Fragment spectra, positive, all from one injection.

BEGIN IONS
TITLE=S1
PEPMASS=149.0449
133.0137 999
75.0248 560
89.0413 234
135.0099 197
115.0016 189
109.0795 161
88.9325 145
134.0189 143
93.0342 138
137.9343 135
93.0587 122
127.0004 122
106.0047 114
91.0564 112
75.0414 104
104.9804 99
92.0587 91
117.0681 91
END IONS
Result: Ion formula probably C6H13S2+. A better scan would help confirm this. Much of the strong signal is not assigned to this ion. Eluted at 2.9 min.

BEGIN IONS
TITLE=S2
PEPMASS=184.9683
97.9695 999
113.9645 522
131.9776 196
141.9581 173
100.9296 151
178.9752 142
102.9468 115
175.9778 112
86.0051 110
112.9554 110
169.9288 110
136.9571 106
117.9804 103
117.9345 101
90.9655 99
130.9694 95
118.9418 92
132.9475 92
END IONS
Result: Reads as inorganic or metal-containing ion. Confidence 0.65. Eluted at 2.1 min.

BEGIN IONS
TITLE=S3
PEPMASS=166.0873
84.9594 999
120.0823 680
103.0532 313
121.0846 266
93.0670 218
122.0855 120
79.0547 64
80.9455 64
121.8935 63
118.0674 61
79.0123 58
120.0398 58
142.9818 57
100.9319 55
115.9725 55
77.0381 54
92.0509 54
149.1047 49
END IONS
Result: Ion formula probably C9H12NO2+. A better scan would help confirm this. Much of the strong signal is not assigned to this ion. Eluted at 1.1 min.

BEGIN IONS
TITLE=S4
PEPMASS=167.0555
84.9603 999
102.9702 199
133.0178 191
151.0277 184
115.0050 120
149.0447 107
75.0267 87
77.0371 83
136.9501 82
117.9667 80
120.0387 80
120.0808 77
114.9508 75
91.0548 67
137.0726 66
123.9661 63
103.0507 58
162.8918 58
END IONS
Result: Ion formula probably C5H11O6+. A better scan would help confirm this. Much of the strong signal is not assigned to this ion. Eluted at 2.9 min.

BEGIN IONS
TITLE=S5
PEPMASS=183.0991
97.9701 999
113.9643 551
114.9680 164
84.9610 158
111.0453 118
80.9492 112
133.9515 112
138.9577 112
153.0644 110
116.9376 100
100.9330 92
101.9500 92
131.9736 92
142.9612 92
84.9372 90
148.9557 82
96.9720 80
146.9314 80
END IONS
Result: Ion formula probably C6H11N6O+. The call may need more than this one scan. Much of the strong signal is not assigned to this ion. Eluted at 1.5 min.

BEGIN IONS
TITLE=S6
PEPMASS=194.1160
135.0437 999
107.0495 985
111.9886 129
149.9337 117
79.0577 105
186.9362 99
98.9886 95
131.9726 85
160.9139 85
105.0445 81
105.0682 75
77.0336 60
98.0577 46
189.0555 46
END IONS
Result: Fragments with one fitting formula: 107.0495 C7H7O+. Eluted at 1.6 min.

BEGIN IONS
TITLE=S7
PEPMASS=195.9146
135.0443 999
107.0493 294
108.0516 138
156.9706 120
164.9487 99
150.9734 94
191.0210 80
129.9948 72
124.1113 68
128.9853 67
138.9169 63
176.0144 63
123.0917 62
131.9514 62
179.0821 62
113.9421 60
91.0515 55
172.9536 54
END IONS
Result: No annotation. Eluted at 1.4 min.

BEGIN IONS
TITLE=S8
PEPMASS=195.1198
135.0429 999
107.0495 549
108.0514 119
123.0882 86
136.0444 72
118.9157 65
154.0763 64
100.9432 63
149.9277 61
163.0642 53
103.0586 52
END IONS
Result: Ion formula probably C11H16NO2+. What was isolated is the M+1 isotope of that ion. Eluted at 3.3 min.

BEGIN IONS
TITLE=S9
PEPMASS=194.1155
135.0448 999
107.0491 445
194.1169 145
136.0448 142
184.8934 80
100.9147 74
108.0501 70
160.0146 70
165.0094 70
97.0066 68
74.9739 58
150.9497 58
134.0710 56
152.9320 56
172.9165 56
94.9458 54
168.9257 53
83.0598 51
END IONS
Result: Fragments with one fitting formula: 134.0710 C7H8N3+. Eluted at 2.8 min.

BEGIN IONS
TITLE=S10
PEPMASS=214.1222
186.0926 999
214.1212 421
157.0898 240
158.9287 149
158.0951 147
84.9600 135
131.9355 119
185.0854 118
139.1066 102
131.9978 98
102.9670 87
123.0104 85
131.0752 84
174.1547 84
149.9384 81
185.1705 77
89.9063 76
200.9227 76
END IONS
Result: The ion is C14H16NO+. A better scan would help confirm this. Eluted at 2.9 min.

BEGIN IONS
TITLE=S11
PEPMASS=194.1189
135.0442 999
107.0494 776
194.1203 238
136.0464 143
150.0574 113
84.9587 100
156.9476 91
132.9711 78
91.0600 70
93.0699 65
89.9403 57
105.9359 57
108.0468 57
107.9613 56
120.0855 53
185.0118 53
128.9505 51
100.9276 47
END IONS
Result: The ion is C11H16NO2+. A better scan would help confirm this. Confidence 0.93. Eluted at 2.2 min.
Ranked candidates: (4-carboxyphenyl)methyl-trimethylazanium, C[N+](C)(C)Cc1ccc(C(=O)O)cc1 as [M]+, p=0.11; 2-phenyl-2-(trimethylazaniumyl)acetate, C[N+](C)(C)C(C(=O)[O-])c1ccccc1 as [M+H]+, p=0.03; C[N+](C)(C)CC(=O)c1ccc(O)cc1 as [M]+ (in silico), p=0.03; not listed, p=0.83

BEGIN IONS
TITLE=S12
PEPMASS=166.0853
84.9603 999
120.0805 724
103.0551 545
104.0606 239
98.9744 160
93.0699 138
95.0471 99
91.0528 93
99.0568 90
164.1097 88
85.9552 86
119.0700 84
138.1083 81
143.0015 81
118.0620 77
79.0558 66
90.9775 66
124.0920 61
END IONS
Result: Fragments: 120.0805 C8H10N+, 103.0551 C8H7+, 93.0699 C7H9+. The ion is C9H12NO2+. Confidence 0.92. Eluted at 1.1 min.

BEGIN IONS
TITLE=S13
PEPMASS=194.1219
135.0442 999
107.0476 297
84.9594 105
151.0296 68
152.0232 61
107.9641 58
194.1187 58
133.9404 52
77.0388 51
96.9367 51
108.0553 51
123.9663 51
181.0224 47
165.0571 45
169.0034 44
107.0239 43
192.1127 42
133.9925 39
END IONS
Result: Unassigned. Eluted at 3.0 min.

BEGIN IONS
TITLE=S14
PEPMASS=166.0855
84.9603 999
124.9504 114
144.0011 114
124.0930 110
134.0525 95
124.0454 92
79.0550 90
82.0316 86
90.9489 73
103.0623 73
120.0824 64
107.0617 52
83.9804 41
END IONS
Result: Ion formula probably C9H12NO2+. A better scan would help confirm this. Much of the strong signal is not assigned to this ion. Eluted at 3.1 min.

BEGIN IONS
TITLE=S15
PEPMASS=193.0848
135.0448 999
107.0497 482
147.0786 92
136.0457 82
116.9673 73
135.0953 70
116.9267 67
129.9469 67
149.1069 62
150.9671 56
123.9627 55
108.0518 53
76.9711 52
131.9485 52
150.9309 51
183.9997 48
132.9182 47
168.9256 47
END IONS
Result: Ion C11H13O3+, likely [M+H]+ of C11H12O3; structure open. A better scan would help confirm this. Confidence 0.77. Eluted at 2.7 min.
Ranked candidates for C11H12O3 [M+H]+: Piperonyl acetone, CC(=O)CCc1ccc2c(c1)OCO2, p=0.21; 2,2-dimethyl-4H-1,3-benzodioxine-6-carbaldehyde, CC1(C)OCc2cc(C=O)ccc2O1, p=0.07; not listed, p=0.72

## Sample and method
MS platform: maXis
Study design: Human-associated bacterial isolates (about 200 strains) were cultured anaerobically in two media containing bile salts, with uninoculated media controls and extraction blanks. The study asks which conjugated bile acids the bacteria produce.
Run type: blank
Method: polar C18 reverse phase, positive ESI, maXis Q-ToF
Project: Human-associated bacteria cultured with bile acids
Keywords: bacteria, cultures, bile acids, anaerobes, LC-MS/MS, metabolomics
